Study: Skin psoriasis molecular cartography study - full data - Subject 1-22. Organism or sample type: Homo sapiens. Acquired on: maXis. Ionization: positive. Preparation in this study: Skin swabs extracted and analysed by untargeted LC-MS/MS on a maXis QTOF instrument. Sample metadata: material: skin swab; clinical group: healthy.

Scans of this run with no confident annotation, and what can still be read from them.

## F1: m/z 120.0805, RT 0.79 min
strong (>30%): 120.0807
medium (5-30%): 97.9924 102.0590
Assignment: Ion formula C8H10N+; adduct and structure open. A better scan would help confirm this.

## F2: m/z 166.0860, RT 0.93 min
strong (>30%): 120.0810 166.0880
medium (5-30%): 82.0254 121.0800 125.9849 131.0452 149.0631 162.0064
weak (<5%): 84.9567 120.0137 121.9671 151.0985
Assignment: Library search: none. Tentative formulas, best first: C9H12NO2+ (27% of fragment height). Neutral losses: CH2O2 to 120.0810. Fragments with one fitting formula: 120.0810 C8H10N+. Often a marker: 120.0810 (phenylalanine immonium); isomers are possible.

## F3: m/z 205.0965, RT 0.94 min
strong (>30%): 188.0694 205.0932
medium (5-30%): 144.9864 146.0607 159.0935 170.0610 176.0161 187.0088 189.0770 194.9799
weak (<5%): 189.0371 189.1766
Assignment: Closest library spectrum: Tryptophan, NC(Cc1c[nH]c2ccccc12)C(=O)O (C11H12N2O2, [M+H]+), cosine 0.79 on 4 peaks; too weak to name it. Tentative formulas, best first: C11H13N2O2+ (51% of fragment height). The first would be C11H12N2O2 as [M+H]+. If C11H13N2O2+: fragments: 188.0694 C11H10NO2+, 170.0610 C11H8NO+, 146.0607 C9H8NO+. Neutral losses: NH3 to 188.0694.

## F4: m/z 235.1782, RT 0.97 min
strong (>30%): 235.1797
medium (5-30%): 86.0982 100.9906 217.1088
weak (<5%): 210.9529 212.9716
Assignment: Tentative composition C14H23N2O+. A better scan would help confirm this.

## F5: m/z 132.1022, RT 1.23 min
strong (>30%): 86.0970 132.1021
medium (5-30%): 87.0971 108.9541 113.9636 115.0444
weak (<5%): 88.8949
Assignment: Likely formula C6H13NO2 ([M+H]+, ion C6H14NO2+).

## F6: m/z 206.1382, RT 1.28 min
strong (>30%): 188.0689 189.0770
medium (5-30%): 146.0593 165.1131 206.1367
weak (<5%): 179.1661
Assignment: Ion formula C9H20NO4+; adduct and structure open. A better scan would help confirm this. Much of the strong signal is not assigned to this ion.

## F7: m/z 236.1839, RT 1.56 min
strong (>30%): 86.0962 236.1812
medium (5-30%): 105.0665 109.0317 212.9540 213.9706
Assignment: Tentative composition C14H23N2O+. What was isolated is the M+1 isotope of that ion.

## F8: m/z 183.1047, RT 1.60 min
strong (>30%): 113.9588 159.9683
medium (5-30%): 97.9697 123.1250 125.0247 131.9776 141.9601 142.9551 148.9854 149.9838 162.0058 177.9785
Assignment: Likely inorganic or metal-containing ion.

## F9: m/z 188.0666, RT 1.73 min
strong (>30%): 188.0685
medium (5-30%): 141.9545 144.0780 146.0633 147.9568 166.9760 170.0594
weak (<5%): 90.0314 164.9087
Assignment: Tentative composition C9H11NNaO2+. A better scan would help confirm this.

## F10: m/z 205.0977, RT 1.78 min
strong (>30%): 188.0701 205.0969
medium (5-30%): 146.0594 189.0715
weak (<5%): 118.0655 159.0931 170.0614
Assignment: [M+H]+ of C11H12N2O2, probably Tryptophan, NC(Cc1c[nH]c2ccccc12)C(=O)O.
Candidates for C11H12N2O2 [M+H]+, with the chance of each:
- Tryptophan, NC(Cc1c[nH]c2ccccc12)C(=O)O 0.78
- other 0.22
Assigned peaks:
- m/z 146.0594 C9H8NO+
- m/z 188.0701 C11H10NO2+
- m/z 205.0969 C11H13N2O2+ precursor

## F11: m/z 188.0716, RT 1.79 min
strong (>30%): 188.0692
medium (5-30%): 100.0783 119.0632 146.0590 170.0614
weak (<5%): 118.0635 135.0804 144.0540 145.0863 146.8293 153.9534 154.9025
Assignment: Ion formula C11H10NO2+; adduct and structure open.

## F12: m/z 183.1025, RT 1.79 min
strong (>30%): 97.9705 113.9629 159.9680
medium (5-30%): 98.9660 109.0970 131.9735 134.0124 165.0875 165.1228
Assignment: Likely inorganic or metal-containing ion.

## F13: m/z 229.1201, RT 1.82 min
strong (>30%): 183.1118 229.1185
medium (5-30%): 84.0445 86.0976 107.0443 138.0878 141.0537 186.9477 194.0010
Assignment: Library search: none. Formula: undetermined. Fragments with one fitting formula: 86.0976 C5H12N+, 84.0445 C4H6NO+. Often a marker: 84.0445 (glutamate or glutamine fragment); isomers are possible.

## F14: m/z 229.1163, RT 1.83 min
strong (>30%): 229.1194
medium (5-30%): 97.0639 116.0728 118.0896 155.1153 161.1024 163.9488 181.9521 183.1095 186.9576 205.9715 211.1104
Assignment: Ion formula C10H17N2O4+; adduct and structure open. A better scan would help confirm this.

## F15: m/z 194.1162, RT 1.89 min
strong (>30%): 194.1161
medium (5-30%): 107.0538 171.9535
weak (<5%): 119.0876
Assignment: Tentative composition C11H16NO2+. A better scan would help confirm this.

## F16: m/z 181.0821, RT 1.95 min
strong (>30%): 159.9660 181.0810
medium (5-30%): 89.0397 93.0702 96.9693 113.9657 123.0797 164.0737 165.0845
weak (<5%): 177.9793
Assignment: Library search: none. Formula: undetermined. Fragments with one fitting formula: 89.0397 C7H5+.

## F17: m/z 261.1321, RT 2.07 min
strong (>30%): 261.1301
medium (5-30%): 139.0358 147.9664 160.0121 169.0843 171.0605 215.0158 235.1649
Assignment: Tentative composition C10H22NaO6+. This ion alone may not settle the call.

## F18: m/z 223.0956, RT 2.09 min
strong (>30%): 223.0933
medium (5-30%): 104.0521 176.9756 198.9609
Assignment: Tentative composition C10H16NaO4+. A better scan would help confirm this.

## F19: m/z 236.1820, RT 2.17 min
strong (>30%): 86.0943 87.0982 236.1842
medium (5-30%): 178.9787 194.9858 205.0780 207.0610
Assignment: Tentative composition C14H23N2O+. What was isolated is the M+1 isotope of that ion.
